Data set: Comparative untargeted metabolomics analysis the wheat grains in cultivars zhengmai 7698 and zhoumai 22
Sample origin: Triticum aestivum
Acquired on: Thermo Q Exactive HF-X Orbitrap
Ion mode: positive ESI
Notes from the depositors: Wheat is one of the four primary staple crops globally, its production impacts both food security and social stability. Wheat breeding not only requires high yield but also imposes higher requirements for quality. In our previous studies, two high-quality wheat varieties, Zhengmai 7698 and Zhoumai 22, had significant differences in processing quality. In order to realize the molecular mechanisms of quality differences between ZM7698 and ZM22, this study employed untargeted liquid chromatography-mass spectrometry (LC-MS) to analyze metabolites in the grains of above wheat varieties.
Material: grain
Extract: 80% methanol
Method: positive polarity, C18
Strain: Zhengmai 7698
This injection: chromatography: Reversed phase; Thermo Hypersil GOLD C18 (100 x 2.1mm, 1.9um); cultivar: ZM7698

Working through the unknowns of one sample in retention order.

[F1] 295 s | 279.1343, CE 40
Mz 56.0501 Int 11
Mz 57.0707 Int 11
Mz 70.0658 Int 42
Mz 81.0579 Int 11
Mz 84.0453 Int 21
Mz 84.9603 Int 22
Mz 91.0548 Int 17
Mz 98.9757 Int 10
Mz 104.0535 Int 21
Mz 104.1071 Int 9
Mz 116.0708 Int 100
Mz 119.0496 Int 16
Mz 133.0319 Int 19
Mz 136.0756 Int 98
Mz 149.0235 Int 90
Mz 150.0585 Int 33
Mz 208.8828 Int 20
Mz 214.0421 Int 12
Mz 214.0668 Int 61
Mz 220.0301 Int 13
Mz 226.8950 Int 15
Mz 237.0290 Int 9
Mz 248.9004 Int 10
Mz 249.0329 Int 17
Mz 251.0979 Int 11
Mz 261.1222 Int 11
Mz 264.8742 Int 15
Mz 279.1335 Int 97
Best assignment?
[M+H]+ of C14H18N2O4; a weak lead is tyrosyl-proline, NC(Cc1ccc(O)cc1)C(=O)N1CCCC1C(=O)O or something close to it. Likely class: Carboxylic acids and derivatives. The spectrum may be mixed.
Structure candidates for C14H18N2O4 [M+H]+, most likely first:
tyrosyl-proline, NC(Cc1ccc(O)cc1)C(=O)N1CCCC1C(=O)O (0.43)
other (0.57)
Peaks:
279.1335 precursor
149.0235 C8H5O3+
136.0756 C8H10NO+
119.0496 C8H7O+
116.0708 C5H10NO2+
104.1071 C5H14NO+
91.0548 C7H7+
84.0453 C4H6NO+
70.0658 C4H8N+
57.0707 C4H9+
56.0501 C3H6N+

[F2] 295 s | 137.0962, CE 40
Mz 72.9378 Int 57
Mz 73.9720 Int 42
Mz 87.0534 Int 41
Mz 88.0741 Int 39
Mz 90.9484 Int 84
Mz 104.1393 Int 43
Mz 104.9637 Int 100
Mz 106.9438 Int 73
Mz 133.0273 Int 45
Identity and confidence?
Likely formula C9H12O ([M+H]+, ion C9H13O+). Some main peaks are unassigned, so the spectrum may be mixed. The spectrum may be mixed.

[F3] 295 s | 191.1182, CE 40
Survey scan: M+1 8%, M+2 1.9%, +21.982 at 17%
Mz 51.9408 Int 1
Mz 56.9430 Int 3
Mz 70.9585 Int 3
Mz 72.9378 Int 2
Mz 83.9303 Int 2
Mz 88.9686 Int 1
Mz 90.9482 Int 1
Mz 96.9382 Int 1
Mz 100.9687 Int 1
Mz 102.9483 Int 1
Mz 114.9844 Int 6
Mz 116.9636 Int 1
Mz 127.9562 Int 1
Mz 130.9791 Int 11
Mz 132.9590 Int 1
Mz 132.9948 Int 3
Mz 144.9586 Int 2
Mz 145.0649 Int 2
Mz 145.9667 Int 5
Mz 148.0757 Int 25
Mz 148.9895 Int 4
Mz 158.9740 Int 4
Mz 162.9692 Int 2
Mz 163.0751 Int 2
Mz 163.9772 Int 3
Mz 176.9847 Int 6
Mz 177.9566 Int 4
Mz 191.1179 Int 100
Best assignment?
Likely inorganic or metal-containing ion.

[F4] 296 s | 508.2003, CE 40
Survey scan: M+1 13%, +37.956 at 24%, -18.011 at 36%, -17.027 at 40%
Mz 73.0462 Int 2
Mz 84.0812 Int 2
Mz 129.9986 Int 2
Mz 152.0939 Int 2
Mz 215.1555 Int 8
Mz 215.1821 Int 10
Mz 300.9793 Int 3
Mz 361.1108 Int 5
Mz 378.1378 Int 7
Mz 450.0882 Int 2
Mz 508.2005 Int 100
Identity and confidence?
Low-mass fragments fit 84.0812 C5H10N+. Possible markers: 84.0812 (lysine or pipecolate immonium). Formula: undetermined. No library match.

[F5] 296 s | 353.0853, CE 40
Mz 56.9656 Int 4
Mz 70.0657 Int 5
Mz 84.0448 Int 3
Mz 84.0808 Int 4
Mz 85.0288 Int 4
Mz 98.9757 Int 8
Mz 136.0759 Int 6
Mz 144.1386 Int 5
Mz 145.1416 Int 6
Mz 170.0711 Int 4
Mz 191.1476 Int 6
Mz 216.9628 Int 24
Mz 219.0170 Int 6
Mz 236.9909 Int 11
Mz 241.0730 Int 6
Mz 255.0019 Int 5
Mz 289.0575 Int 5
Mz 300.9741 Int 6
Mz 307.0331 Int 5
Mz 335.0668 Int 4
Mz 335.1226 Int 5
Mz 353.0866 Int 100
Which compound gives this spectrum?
Low-mass fragments fit 170.0711 C10H8N3+, 144.1386 C8H18NO+, 136.0759 C8H10NO+, 85.0288 C4H5O2+, 84.0808 C5H10N+, 84.0448 C4H6NO+, 70.0657 C4H8N+. Possible markers: 136.0759 (tyrosine immonium), 84.0808 (lysine or pipecolate immonium), 70.0657 (proline immonium). Formula: undetermined. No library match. The spectrum may be mixed.

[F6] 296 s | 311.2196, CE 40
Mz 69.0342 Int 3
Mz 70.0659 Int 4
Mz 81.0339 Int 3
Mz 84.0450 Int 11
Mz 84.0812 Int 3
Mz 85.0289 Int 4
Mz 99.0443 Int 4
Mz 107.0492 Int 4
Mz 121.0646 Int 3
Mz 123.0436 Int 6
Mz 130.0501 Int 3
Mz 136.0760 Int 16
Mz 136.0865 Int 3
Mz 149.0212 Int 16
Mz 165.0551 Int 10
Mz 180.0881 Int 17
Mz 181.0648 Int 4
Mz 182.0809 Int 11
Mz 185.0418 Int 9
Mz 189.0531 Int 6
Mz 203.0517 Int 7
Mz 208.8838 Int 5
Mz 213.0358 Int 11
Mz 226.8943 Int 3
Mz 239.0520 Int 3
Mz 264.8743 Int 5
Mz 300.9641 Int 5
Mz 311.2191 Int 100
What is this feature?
Low-mass fragments fit 107.0492 C7H7O+, 99.0443 C5H7O2+, 85.0289 C4H5O2+, 84.0812 C5H10N+, 84.0450 C4H6NO+, 81.0339 C5H5O+, 70.0659 C4H8N+, 69.0342 C4H5O+. Possible markers: 84.0812 (lysine or pipecolate immonium), 84.0450 (glutamate or glutamine fragment), 70.0659 (proline immonium). Formula: undetermined. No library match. The spectrum may be mixed.

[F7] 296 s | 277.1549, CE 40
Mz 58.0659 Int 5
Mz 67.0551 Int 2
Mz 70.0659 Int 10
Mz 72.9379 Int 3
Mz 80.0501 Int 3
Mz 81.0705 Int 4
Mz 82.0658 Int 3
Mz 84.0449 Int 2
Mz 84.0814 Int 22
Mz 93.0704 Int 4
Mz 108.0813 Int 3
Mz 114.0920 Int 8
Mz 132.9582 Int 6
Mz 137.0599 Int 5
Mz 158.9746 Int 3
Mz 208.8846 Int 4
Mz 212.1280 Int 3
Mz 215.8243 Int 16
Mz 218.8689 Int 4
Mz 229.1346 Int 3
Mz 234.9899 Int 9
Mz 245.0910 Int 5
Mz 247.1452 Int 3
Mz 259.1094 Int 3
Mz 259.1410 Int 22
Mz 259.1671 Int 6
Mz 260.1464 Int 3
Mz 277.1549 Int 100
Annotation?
Ion formula probably C15H21N2O3+. A better scan would help confirm this. The spectrum may be mixed.

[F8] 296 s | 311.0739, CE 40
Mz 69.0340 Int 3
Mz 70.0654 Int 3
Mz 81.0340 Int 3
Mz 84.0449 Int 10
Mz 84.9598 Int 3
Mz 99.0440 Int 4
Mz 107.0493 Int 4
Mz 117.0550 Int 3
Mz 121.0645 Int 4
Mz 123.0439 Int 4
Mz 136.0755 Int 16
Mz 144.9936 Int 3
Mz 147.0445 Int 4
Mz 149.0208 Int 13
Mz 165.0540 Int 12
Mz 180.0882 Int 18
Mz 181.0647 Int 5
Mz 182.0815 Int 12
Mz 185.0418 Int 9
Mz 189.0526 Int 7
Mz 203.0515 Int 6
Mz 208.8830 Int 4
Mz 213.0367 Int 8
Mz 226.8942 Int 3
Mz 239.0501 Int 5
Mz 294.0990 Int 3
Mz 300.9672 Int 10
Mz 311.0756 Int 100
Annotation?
Mass differences fit C6H10O5 to 149.0208. Low-mass fragments fit 117.0550 C5H9O3+, 107.0493 C7H7O+, 84.0449 C4H6NO+, 81.0340 C5H5O+, 70.0654 C4H8N+, 69.0340 C4H5O+. Possible markers: 84.0449 (glutamate or glutamine fragment), 70.0654 (proline immonium). Formula: undetermined. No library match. The spectrum may be mixed.

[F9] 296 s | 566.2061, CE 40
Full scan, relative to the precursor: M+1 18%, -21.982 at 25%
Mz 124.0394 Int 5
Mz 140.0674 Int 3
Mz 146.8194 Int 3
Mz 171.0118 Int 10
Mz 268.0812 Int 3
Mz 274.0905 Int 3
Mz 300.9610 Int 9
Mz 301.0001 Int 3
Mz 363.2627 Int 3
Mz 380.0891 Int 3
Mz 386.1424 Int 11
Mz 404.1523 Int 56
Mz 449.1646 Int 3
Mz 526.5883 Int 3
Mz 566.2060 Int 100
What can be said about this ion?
Ion formula probably C21H37NNaO15+.
Peaks:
566.2060 precursor
449.1646 C17H30NaO12+
404.1523 C15H27NNaO10+
386.1424 C15H25NNaO9+
274.0905 C9H17NNaO7+
268.0812 C12H14NO6+
124.0394 C6H6NO2+

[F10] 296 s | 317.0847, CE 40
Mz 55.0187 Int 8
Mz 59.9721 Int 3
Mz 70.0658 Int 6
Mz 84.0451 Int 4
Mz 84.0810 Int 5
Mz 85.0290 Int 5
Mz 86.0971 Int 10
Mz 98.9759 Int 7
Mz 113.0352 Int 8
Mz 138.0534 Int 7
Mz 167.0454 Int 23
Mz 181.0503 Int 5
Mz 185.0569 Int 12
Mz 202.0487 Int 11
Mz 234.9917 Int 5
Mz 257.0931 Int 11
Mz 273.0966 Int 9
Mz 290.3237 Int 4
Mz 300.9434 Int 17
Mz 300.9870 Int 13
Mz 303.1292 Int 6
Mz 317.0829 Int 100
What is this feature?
Mass differences fit CO2 to 273.0966. Low-mass fragments fit 113.0352 C4H5N2O2+, 86.0971 C5H12N+, 85.0290 C4H5O2+, 84.0810 C5H10N+, 84.0451 C4H6NO+, 70.0658 C4H8N+, 55.0187 C3H3O+. Possible markers: 86.0971 (leucine or isoleucine immonium), 84.0810 (lysine or pipecolate immonium), 84.0451 (glutamate or glutamine fragment). Formula: undetermined. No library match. The spectrum may be mixed.

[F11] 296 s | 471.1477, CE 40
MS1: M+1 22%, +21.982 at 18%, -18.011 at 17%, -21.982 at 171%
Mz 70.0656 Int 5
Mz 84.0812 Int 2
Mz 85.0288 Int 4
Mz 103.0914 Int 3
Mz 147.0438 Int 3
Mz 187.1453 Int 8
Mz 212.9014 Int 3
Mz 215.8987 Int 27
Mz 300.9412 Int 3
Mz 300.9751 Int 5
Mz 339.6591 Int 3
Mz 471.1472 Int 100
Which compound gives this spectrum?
Mass differences fit C12H20O10 to 147.0438. Low-mass fragments fit 85.0288 C4H5O2+, 84.0812 C5H10N+, 70.0656 C4H8N+. Possible markers: 70.0656 (proline immonium). Formula: undetermined. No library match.

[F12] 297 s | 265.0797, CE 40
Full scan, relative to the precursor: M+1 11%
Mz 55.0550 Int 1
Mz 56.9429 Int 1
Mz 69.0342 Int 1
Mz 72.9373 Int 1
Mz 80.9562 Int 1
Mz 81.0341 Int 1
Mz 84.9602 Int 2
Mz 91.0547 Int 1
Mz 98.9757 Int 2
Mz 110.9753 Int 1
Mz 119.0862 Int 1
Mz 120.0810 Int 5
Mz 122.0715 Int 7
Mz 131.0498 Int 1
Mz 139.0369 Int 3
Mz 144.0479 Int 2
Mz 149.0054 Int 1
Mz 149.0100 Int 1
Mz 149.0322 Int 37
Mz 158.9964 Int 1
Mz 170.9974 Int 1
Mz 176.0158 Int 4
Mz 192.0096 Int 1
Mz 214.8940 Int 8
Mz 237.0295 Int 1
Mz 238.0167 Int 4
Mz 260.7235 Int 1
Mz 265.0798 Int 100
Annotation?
[M+Na]+ of C10H14N2O5; best candidate, uncertain: Thymidine, Cc1cn(C2CC(O)C(CO)O2)c(=O)[nH]c1=O. Likely class: Pyrimidine nucleosides.
Structure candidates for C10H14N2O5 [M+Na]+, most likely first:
Thymidine, Cc1cn(C2CC(O)C(CO)O2)c(=O)[nH]c1=O (0.51)
Cc1cn(C2OCC(O)C2CO)c(=O)nc1O (0.04)
other (0.45)
Peaks:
265.0798 precursor
149.0322 C5H6N2NaO2+
139.0369 C5H8NaO3+
120.0810 C8H10N+

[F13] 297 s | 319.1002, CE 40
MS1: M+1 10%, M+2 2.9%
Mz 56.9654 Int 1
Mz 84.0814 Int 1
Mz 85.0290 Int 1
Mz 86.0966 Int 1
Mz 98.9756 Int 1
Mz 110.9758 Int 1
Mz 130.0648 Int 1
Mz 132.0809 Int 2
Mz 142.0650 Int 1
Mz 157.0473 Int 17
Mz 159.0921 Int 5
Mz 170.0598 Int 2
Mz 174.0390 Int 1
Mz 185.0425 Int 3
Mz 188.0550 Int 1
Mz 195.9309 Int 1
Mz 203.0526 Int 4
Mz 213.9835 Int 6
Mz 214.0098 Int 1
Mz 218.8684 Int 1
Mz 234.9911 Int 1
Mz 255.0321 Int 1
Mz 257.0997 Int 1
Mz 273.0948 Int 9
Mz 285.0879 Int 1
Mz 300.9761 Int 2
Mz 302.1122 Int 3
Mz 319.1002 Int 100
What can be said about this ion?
Likely formula C11H20O9 ([M+Na]+, ion C11H20NaO9+). A better scan would help confirm this.
Peaks:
319.1002 precursor
273.0948 C10H18NaO7+
257.0997 C10H18NaO6+
203.0526 C6H12NaO6+
185.0425 C6H10NaO5+
157.0473 C5H10NaO4+
85.0290 C4H5O2+

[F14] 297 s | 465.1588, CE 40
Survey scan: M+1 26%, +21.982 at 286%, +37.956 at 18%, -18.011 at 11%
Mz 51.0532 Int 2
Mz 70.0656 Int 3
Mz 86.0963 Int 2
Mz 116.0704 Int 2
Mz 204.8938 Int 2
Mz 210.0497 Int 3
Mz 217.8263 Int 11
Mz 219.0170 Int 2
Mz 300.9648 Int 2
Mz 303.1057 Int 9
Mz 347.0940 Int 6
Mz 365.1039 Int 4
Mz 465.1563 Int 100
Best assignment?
Mass differences fit C6H10O5 to 303.1057. Low-mass fragments fit 116.0704 C5H10NO2+, 86.0963 C5H12N+, 70.0656 C4H8N+. Possible markers: 70.0656 (proline immonium). Formula: undetermined. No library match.

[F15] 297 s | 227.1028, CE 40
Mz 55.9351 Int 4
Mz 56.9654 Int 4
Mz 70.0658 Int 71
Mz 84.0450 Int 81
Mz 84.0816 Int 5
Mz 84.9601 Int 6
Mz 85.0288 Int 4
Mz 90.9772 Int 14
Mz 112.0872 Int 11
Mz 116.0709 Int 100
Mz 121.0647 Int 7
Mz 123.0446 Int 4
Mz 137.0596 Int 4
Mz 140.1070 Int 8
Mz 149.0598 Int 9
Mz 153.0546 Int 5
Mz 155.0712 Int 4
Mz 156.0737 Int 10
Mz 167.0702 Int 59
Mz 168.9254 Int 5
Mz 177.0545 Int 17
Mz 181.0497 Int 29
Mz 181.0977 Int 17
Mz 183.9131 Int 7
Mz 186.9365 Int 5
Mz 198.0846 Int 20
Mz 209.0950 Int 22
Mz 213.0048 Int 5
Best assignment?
[M+H]+ of C10H14N2O4; a weak lead is PyroGlu-Pro, O=C1CCC(C(=O)N2CCCC2C(=O)O)N1 or something close to it. Likely class: Carboxylic acids and derivatives. The spectrum may be mixed.
Structure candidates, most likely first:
PyroGlu-Pro, O=C1CCC(C(=O)N2CCCC2C(=O)O)N1 as [M+H]+ (0.53)
Glu-Pro, NC(CCC(=O)O)C(=O)N1CCCC1C(=O)O as [M+H-H2O]+ (0.06)
other (0.41)
Peaks:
181.0977 C9H13N2O2+
181.0497 C9H9O4+
167.0702 C9H11O3+
155.0712 C8H11O3+
153.0546 C8H9O3+
149.0598 C9H9O2+
140.1070 C8H14NO+
137.0596 C8H9O2+
121.0647 C8H9O+
116.0709 C5H10NO2+
85.0288 C4H5O2+
84.0816 C5H10N+
84.0450 C4H6NO+
70.0658 C4H8N+

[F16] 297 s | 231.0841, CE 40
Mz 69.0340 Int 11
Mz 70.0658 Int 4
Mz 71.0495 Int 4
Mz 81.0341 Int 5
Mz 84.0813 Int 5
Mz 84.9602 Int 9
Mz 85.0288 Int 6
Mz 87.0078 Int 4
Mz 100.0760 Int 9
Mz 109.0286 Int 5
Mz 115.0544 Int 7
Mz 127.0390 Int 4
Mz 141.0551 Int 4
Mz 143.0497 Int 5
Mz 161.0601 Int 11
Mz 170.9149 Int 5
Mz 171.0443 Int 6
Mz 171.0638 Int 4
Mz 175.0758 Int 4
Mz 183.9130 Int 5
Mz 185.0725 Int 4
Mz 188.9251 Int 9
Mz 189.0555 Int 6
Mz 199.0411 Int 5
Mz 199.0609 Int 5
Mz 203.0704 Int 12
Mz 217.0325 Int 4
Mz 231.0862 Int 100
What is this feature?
Mass differences fit C2H4O2 to 171.0638. Low-mass fragments fit 115.0544 C9H7+, 100.0760 C5H10NO+, 84.0813 C5H10N+, 81.0341 C5H5O+, 71.0495 C4H7O+, 70.0658 C4H8N+, 69.0340 C4H5O+. Possible markers: 84.0813 (lysine or pipecolate immonium), 70.0658 (proline immonium). Formula: undetermined. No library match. The spectrum may be mixed.

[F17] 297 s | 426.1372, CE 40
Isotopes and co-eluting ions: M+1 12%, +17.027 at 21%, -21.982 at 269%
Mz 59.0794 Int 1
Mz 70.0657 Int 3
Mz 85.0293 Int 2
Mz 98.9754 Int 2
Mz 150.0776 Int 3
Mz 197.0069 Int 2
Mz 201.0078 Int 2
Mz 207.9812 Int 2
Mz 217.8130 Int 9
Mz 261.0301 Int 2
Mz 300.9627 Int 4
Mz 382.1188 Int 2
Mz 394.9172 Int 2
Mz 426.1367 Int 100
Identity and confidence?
Low-mass fragments fit 150.0776 C6H8N5+, 85.0293 C4H5O2+, 70.0657 C4H8N+. Possible markers: 70.0657 (proline immonium). Formula: undetermined. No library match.

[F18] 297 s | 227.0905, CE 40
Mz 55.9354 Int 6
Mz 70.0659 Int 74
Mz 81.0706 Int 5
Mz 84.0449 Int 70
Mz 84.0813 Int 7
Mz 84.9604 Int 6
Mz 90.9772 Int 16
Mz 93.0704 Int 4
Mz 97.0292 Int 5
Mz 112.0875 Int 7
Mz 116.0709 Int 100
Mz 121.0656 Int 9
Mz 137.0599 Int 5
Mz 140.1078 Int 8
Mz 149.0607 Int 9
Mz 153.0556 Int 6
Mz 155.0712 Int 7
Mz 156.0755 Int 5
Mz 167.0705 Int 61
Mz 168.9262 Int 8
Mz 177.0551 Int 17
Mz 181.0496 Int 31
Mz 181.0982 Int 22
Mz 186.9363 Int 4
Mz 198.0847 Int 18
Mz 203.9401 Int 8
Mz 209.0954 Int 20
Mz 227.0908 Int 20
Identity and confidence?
Mass differences fit C2H6O to 181.0496, C2H4O2 to 167.0705. Low-mass fragments fit 155.0712 C8H11O3+, 153.0556 C8H9O3+, 121.0656 C8H9O+, 116.0709 C5H10NO2+, 112.0875 C5H10N3+, 84.0813 C5H10N+, 84.0449 C4H6NO+, 70.0659 C4H8N+. Possible markers: 84.0449 (glutamate or glutamine fragment), 70.0659 (proline immonium). Formula: undetermined. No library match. The spectrum may be mixed.

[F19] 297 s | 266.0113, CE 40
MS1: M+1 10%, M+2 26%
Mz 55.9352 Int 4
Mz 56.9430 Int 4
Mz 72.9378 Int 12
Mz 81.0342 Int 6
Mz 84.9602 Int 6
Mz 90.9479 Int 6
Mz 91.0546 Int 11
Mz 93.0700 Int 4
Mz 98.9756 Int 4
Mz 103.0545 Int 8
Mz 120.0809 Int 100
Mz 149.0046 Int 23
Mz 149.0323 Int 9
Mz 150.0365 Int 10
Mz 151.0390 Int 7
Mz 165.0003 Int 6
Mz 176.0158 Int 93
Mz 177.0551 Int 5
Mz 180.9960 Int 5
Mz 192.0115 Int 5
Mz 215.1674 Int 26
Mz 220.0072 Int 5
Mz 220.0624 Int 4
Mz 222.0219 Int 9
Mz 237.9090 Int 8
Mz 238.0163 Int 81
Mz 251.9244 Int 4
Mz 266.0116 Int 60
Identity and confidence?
Mass differences fit CO to 238.0163. Low-mass fragments fit 103.0545 C8H7+, 91.0546 C7H7+, 81.0342 C5H5O+. Formula: undetermined. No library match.
